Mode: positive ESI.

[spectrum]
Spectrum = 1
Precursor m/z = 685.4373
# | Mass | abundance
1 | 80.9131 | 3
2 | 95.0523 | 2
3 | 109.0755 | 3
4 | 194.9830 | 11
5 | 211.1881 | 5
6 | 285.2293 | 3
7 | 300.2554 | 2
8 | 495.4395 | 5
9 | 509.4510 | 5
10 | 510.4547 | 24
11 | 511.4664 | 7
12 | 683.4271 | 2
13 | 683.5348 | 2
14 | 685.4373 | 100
Tentative composition C42H63NaO4P+. Another ion of the same compound would help confirm this. Eluted at 7.4 min.

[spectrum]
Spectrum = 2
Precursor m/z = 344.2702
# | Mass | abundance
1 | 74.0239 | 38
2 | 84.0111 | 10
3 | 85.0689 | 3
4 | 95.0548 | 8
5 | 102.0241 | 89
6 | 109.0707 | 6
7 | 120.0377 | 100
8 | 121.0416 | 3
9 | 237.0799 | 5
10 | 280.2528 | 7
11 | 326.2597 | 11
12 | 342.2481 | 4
Mass differences fit H2O to 326.2597. Fragments with one fitting formula: 74.0239 C2H4NO2+. No confident formula. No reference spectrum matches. Eluted at 5.3 min.

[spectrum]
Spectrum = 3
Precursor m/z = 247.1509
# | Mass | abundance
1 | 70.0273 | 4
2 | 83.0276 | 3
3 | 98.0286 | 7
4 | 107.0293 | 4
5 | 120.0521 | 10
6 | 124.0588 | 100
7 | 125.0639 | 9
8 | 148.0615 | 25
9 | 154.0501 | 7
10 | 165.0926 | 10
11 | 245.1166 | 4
No confident formula. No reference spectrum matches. Eluted at 6.6 min.

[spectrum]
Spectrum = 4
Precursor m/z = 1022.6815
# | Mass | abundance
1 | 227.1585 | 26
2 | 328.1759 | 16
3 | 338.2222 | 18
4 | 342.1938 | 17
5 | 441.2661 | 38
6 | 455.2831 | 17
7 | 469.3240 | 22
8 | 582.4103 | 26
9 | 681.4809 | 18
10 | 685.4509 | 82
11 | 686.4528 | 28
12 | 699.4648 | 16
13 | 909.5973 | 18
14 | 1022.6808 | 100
No confident formula. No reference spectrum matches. Eluted at 6.1 min.

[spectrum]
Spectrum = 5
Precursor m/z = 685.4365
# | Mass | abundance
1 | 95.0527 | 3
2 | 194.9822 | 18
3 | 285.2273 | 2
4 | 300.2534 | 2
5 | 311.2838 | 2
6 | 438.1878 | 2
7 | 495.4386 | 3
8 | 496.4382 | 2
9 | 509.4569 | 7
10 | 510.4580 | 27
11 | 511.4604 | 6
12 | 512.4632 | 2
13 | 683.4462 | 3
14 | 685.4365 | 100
The ion is C42H63NaO4P+. Another ion of the same compound would help confirm this. Eluted at 7.4 min.

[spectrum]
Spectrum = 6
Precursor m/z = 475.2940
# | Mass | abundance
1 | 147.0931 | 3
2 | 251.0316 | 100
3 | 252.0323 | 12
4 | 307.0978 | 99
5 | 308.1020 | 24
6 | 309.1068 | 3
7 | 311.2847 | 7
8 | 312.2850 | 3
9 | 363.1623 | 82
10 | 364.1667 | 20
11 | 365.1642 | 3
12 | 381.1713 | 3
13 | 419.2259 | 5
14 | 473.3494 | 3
Tentative composition C26H35N8O+. Another ion of the same compound would help confirm this. Much of the strong signal is not assigned to this ion. Eluted at 5.9 min.

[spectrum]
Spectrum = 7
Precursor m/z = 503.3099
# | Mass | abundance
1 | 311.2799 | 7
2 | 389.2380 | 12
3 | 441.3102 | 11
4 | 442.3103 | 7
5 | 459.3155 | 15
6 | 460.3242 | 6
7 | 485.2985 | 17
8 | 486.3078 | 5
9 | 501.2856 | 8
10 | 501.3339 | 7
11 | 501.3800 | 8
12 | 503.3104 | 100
Tentative composition C26H44N2NaO6+. Eluted at 5.8 min.

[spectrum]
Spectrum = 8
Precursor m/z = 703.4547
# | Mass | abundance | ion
1 | 176.9712 | 4 | 
2 | 194.9824 | 100 | 
3 | 195.9865 | 6 | 
4 | 223.0487 | 4 | 
5 | 225.0257 | 3 | 
6 | 284.9978 | 5 | C5H11NaO10P+
7 | 299.0490 | 7 | 
8 | 355.0634 | 10 | 
9 | 356.0644 | 4 | 
10 | 359.0178 | 4 | 
11 | 509.4546 | 20 | C30H62NaO4+
12 | 510.4599 | 7 | 
13 | 531.4344 | 5 | 
14 | 703.4487 | 10 | precursor
Tentative composition C35H69NaO10P+. Eluted at 7.0 min.

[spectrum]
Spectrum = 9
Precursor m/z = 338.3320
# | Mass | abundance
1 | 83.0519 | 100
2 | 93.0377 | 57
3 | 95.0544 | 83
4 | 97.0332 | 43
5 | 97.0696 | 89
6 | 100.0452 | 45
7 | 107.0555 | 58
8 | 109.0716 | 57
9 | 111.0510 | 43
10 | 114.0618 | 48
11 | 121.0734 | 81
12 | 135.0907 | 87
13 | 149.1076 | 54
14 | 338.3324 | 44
No confident formula. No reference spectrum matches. Eluted at 6.9 min.

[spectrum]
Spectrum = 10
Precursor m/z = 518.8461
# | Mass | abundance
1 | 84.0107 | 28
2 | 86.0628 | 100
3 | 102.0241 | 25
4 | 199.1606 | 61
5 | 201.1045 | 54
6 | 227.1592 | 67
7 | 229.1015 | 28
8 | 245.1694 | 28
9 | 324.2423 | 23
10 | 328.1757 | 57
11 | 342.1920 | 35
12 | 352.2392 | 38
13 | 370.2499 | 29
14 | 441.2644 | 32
No confident formula. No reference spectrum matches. Eluted at 6.3 min.

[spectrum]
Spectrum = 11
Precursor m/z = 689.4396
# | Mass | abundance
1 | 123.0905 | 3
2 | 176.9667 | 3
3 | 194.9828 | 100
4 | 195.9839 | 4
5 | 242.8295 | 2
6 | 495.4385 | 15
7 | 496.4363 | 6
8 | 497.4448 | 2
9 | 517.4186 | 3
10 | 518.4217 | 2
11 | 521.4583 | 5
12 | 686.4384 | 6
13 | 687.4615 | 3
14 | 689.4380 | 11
Tentative composition C34H67NaO10P+. Another ion of the same compound would help confirm this. Eluted at 6.7 min.

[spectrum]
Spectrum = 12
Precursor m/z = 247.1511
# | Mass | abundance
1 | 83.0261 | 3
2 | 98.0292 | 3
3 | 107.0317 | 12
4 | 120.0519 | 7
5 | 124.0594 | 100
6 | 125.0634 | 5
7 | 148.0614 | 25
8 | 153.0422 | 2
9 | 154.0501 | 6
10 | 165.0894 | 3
No confident formula. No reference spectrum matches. Eluted at 7.1 min.

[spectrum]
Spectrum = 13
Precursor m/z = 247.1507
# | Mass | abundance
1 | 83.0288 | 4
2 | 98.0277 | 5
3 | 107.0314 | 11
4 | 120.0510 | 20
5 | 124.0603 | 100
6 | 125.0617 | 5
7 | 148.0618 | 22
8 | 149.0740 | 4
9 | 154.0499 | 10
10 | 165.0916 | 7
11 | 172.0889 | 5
No confident formula. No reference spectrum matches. Eluted at 6.4 min.

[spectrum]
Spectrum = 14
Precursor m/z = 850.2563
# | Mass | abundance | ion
1 | 223.0462 | 21 | 
2 | 281.0378 | 13 | 
3 | 284.9954 | 16 | C6H7NO12+•
4 | 299.0494 | 41 | 
5 | 355.0607 | 100 | 
6 | 356.0621 | 40 | 
7 | 357.0621 | 13 | C21H11NO5+•
8 | 359.0187 | 30 | 
9 | 360.0205 | 10 | 
10 | 371.0925 | 44 | C23H15O5+
11 | 372.0925 | 17 | C15H18NO10+
12 | 373.0888 | 11 | 
13 | 429.0840 | 27 | C24H15NO7+•
14 | 445.1141 | 11 | C22H21O10+
Tentative composition C42H44NO18+. Another ion of the same compound would help confirm this. Eluted at 7.6 min.

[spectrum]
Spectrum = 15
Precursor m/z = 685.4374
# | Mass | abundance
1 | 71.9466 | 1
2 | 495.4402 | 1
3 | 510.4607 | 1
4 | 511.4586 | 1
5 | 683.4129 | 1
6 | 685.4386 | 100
The ion is C42H63NaO4P+. Another ion of the same compound would help confirm this. Eluted at 8.2 min.

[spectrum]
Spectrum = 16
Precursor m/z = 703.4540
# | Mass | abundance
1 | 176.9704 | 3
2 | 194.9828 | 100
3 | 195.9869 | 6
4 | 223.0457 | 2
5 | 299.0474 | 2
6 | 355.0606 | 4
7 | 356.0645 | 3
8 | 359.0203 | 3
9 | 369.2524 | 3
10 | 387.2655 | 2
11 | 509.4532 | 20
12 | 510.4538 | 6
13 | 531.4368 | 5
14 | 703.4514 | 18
Tentative composition C35H69NaO10P+. Another ion of the same compound would help confirm this. Eluted at 7.1 min.

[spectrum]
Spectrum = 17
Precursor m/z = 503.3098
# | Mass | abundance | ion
1 | 135.0164 | 1 | C4H4N2NaO2+
2 | 136.0468 | 1 | 
3 | 311.2752 | 1 | 
4 | 389.2357 | 8 | 
5 | 390.2384 | 1 | 
6 | 391.2527 | 1 | 
7 | 441.3074 | 7 | C25H42N2NaO3+ (loss of CH2O3)
8 | 442.3127 | 3 | 
9 | 459.3207 | 8 | C25H44N2NaO4+ (loss of CO2)
10 | 460.3252 | 3 | 
11 | 485.2994 | 13 | C26H42N2NaO5+ (loss of H2O)
12 | 486.3038 | 5 | 
13 | 501.2877 | 1 | 
14 | 503.3087 | 100 | precursor
Tentative composition C26H44N2NaO6+. Eluted at 5.7 min.

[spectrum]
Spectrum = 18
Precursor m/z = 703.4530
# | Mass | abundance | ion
1 | 176.9685 | 4 | 
2 | 194.9833 | 100 | 
3 | 195.9851 | 6 | 
4 | 196.9866 | 2 | 
5 | 223.0447 | 3 | 
6 | 284.9937 | 2 | 
7 | 299.0491 | 3 | 
8 | 355.0609 | 4 | 
9 | 359.0173 | 4 | 
10 | 509.4542 | 17 | C30H62NaO4+
11 | 510.4561 | 9 | 
12 | 511.4606 | 2 | 
13 | 531.4380 | 6 | C32H60NaO4+
14 | 703.4511 | 14 | precursor
Tentative composition C35H69NaO10P+. Eluted at 7.0 min.

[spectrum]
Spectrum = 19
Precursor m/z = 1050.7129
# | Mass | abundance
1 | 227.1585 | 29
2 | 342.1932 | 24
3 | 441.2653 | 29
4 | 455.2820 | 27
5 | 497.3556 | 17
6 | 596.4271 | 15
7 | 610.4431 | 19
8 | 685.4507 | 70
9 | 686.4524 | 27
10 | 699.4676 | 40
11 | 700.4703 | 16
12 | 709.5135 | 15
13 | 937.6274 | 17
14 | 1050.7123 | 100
No confident formula. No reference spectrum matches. Eluted at 6.4 min.

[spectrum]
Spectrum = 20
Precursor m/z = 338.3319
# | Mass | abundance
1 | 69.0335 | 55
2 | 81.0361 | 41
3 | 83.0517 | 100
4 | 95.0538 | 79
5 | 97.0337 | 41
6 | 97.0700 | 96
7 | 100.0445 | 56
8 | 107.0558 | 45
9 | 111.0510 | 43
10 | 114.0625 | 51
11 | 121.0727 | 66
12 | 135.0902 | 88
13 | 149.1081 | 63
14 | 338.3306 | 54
Fragments with one fitting formula: 69.0335 C4H5O+. No confident formula. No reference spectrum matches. Eluted at 6.8 min.

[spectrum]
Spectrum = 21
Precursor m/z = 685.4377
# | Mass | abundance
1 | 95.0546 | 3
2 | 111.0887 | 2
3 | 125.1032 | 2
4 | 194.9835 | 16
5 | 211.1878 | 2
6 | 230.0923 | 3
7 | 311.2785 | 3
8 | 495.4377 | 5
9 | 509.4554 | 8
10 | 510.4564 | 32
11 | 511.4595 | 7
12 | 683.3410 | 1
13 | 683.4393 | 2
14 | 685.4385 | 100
Tentative composition C42H63NaO4P+. Another ion of the same compound would help confirm this. Eluted at 7.4 min.

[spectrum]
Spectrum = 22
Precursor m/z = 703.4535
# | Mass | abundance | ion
1 | 176.9689 | 3 | 
2 | 194.9827 | 100 | 
3 | 195.9893 | 2 | 
4 | 223.0458 | 3 | 
5 | 284.9960 | 3 | 
6 | 299.0465 | 3 | 
7 | 355.0598 | 6 | 
8 | 356.0616 | 3 | 
9 | 357.0553 | 3 | 
10 | 359.0231 | 3 | 
11 | 509.4536 | 13 | C30H62NaO4+
12 | 510.4559 | 6 | 
13 | 531.4346 | 3 | 
14 | 703.4539 | 13 | precursor
Tentative composition C35H69NaO10P+. Eluted at 7.0 min.

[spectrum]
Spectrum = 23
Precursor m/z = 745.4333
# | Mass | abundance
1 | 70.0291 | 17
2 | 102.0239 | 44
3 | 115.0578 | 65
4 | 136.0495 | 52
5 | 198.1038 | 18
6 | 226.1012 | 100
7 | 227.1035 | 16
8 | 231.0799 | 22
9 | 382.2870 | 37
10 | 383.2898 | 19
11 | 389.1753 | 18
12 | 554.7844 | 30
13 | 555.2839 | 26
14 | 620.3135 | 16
Fragments with one fitting formula: 70.0291 C3H4NO+. No confident formula. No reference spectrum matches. Eluted at 5.1 min.

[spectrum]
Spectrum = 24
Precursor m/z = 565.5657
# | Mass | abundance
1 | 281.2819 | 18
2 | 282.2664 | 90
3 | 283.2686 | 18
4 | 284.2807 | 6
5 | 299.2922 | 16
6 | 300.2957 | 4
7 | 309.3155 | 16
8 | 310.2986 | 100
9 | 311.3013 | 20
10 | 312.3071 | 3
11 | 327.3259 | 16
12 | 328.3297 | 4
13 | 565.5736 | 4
Formula candidates: C36H73N2O2+, score 0.23. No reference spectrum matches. Eluted at 7.2 min.

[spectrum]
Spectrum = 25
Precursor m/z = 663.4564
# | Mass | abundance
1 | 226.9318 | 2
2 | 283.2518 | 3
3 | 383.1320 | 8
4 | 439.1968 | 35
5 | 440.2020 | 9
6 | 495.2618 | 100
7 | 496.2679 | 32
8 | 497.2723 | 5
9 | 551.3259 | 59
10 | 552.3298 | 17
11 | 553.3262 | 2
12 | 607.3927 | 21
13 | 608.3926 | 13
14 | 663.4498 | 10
The ion is C42H64O4P+. This scan alone may not settle the call. Eluted at 8.3 min.

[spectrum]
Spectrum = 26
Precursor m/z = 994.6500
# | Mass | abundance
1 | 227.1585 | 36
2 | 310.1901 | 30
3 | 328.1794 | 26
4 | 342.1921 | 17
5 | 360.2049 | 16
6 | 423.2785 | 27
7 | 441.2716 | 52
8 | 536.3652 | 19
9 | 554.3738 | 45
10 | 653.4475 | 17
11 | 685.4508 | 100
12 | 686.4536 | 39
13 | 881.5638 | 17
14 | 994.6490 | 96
No confident formula. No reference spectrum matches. Eluted at 5.8 min.

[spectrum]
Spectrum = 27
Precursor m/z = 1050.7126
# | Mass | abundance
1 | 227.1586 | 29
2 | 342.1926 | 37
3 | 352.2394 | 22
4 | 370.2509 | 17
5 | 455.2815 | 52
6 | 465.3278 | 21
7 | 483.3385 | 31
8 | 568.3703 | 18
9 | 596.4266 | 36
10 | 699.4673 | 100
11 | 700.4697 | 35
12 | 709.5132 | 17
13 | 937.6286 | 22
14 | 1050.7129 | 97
No confident formula. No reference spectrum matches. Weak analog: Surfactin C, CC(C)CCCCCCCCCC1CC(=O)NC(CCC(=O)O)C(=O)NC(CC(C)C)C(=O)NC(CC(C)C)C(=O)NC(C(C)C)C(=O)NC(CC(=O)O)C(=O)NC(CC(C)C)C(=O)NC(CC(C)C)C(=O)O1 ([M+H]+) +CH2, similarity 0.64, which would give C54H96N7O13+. Eluted at 6.3 min.

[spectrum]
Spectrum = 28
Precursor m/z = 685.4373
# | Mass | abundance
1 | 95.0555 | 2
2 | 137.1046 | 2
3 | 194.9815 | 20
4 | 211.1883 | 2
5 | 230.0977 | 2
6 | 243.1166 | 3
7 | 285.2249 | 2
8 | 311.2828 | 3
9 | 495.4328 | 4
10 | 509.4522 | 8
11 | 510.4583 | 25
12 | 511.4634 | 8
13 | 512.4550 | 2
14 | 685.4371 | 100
The ion is C42H63NaO4P+. Another ion of the same compound would help confirm this. Eluted at 7.4 min.

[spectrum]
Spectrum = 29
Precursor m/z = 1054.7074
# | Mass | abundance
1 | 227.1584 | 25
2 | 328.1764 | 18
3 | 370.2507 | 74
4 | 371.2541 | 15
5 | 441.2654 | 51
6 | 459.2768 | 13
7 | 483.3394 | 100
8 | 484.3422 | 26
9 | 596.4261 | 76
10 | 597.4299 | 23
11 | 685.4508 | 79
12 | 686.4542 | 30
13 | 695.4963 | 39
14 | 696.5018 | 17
No confident formula. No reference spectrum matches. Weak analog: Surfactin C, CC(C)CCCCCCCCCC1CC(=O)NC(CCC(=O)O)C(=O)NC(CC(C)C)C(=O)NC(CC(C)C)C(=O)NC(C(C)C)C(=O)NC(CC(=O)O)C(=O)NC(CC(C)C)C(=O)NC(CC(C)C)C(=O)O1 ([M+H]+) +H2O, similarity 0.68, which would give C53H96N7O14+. Eluted at 5.8 min.

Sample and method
Species: Staphylococcus sp.
MS platform: impact HD
Preparation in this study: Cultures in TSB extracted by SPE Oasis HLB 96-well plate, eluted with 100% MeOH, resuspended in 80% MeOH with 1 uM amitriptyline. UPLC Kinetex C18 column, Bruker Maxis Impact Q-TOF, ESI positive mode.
This injection: medium: TSB; material: culture extract of skin isolate; extract: SPE HLB, 100% MeOH elution; setting: human skin isolate
Dataset: Human Skin Microbiome Isolates
Repository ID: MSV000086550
